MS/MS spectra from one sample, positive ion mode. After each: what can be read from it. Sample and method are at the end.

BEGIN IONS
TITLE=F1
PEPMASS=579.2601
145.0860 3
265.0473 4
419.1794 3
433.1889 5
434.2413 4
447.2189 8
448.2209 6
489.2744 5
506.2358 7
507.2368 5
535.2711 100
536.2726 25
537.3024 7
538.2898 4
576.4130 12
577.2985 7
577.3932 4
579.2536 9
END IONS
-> Neutral losses: CO2 to 535.2711. Best ion formula, uncertain: C34H35N4O5+. tR 8.8 min.

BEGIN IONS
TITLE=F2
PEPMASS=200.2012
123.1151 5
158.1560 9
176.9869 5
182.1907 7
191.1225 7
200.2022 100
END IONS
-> Neutral losses: H2O to 182.1907. C12H26NO+; most likely C12H25NO as [M+H]+. No structure assigned. tR 8.3 min.

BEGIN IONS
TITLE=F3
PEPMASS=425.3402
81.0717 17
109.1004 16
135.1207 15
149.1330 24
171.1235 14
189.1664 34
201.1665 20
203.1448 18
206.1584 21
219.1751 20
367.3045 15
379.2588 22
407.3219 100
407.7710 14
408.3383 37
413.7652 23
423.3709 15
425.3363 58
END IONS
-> By mass alone: 149.1330 C11H17+. tR 10.1 min.

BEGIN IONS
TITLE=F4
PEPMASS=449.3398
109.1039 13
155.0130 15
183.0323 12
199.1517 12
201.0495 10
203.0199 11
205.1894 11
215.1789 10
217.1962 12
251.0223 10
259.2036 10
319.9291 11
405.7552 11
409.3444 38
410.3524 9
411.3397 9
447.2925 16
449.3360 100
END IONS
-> Best ion formula, uncertain: C29H46NaO2+. This ion alone may not settle the call. tR 9.7 min.

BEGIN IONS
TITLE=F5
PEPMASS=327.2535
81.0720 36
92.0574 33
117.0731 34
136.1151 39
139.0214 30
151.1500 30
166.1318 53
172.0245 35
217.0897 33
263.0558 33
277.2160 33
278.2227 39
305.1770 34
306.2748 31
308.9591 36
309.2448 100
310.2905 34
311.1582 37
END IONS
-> Neutral losses: H2O to 309.2448. Best ion formula, uncertain: C19H35O4+. tR 8.5 min.

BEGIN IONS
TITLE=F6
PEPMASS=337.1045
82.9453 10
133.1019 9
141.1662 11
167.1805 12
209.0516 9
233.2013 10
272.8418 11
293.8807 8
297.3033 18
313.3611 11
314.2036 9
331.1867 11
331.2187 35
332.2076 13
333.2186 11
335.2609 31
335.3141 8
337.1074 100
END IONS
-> By mass alone: 133.1019 C10H13+. tR 10.1 min.

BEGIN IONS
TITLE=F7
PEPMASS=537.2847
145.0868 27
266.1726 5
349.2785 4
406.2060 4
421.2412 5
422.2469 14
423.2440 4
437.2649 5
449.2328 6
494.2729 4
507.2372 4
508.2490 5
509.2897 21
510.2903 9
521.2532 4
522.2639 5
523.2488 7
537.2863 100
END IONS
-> Neutral losses: CO to 509.2897. tR 9.4 min.

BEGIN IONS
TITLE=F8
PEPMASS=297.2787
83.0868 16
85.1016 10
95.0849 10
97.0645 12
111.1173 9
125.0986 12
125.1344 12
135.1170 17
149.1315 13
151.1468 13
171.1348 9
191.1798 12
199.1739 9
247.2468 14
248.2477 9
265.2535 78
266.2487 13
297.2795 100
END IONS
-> Neutral losses: CH4O to 265.2535. Composition C19H37O2+; not identified further. tR 9.6 min.

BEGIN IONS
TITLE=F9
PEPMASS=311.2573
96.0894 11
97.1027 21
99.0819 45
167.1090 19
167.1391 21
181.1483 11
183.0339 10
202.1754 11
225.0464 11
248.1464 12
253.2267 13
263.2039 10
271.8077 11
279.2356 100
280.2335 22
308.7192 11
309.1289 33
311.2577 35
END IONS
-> By mass alone: 99.0819 C6H11O+. tR 9.5 min.

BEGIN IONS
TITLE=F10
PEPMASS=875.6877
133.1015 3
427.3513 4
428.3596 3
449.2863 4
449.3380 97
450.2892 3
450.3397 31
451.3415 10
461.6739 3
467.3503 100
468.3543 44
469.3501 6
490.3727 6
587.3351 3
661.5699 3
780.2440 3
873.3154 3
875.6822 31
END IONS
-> Best ion formula, uncertain: C58H92NaO4+. This ion alone may not settle the call. tR 9.7 min.

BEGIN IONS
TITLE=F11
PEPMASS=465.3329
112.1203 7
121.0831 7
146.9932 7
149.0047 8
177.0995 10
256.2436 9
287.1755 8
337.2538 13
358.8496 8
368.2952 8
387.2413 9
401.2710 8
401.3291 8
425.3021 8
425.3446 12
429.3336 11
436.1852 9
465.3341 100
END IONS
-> Best ion formula, uncertain: C29H46NaO3+. This ion alone may not settle the call. tR 8.7 min.

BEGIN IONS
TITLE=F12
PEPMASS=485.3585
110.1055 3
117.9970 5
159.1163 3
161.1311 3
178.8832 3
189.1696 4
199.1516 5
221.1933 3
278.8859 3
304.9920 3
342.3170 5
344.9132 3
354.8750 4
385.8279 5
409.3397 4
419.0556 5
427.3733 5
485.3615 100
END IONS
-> Best ion formula, uncertain: C31H49O4+. This scan alone may not settle the call. tR 9.8 min.

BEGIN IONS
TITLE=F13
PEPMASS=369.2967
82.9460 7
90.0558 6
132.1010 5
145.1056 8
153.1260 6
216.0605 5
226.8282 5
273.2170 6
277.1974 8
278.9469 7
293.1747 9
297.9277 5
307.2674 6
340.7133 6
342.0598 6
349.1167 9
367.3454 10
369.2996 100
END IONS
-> Best ion formula, uncertain: C20H42NaO4+. This ion alone may not settle the call. tR 9.3 min.

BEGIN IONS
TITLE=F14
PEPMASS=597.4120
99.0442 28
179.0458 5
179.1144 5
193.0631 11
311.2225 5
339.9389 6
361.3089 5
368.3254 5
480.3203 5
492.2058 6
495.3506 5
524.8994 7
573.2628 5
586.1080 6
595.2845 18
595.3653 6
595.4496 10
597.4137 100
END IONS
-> No annotation. tR 8.7 min.

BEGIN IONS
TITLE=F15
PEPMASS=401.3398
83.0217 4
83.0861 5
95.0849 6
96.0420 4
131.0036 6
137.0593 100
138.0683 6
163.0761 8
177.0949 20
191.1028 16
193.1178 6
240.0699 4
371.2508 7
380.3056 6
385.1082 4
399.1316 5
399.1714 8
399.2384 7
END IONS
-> Best ion formula, uncertain: C27H45O2+. tR 10.0 min.
Ranked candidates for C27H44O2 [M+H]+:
2,8-dimethyl-2-(4,8,12-trimethyltridecyl)chromen-6-ol, Cc1cc(O)cc2c1OC(C)(CCCC(C)CCCC(C)CCCC(C)C)C=C2 (0.07)
CC(=CCCC1(C)CCc2cc(O)cc(C)c2O1)CCCC(C)CCCC(C)C (0.04)
other (0.89)

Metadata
Sample origin: Mus musculus
MS platform: Bruker impact HD (Q-TOF)
Preparation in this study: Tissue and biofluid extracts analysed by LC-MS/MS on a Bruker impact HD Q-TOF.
Time: embryonic day 17.5
Treatment: poly(I:C) (maternal immune stimulation)
Data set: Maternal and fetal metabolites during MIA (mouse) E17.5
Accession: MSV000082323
